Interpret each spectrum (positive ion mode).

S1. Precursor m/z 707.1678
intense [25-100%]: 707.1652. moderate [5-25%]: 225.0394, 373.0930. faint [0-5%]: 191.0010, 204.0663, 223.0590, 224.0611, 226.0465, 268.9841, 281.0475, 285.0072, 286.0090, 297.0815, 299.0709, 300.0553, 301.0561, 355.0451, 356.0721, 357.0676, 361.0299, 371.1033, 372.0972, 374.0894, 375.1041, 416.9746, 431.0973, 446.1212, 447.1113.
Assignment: Formula candidates: C32H35O16S+ 0.09. Retention 7.9 min.

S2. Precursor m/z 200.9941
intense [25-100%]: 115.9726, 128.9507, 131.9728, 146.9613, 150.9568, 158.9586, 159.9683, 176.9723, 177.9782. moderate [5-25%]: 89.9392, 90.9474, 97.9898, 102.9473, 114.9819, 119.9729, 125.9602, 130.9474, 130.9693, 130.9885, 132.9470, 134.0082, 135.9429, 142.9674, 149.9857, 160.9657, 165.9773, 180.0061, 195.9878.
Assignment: Likely inorganic or metal-containing ion. Confidence 0.80. Retention 10.2 min.

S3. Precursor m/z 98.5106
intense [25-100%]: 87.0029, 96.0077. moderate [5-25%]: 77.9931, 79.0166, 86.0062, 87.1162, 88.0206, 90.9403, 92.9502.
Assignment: No annotation. Retention 12.2 min.

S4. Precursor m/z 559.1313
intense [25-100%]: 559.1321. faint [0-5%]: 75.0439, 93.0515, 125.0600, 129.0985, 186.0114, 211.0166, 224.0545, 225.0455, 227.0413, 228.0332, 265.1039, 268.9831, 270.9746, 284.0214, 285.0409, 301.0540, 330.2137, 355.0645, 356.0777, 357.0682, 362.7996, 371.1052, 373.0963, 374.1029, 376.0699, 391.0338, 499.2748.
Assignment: No annotation. Retention 6.7 min.

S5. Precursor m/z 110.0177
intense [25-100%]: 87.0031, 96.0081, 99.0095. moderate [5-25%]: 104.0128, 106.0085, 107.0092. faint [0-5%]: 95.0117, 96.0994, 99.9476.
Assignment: Likely magnesium adduct ion: MgC2H7O2Na+. Confidence 0.81. Retention 10.6 min.

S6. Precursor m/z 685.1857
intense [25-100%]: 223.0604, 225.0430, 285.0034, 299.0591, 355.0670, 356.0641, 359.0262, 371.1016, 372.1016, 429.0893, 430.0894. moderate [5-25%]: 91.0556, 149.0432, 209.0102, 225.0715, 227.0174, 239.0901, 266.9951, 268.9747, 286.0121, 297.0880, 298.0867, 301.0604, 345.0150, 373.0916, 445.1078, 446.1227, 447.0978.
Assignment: Likely siloxane background ion. Confidence 0.95. Retention 7.9 min.

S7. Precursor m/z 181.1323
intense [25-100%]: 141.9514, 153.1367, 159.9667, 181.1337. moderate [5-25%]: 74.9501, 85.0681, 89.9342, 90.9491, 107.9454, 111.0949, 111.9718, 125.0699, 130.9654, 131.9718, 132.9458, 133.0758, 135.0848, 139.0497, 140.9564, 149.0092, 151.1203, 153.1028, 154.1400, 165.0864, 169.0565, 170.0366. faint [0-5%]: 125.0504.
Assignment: Tentative composition C10H17N2O+. This scan alone may not settle the call. Some main peaks are unassigned, so the spectrum may be mixed. Retention 11.4 min.

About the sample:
MS platform: maXis
Study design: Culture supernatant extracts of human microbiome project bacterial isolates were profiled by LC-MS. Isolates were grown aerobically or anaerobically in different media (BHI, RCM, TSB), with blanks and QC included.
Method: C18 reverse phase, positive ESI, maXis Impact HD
Run type: blank
Project: HMP cultures full set
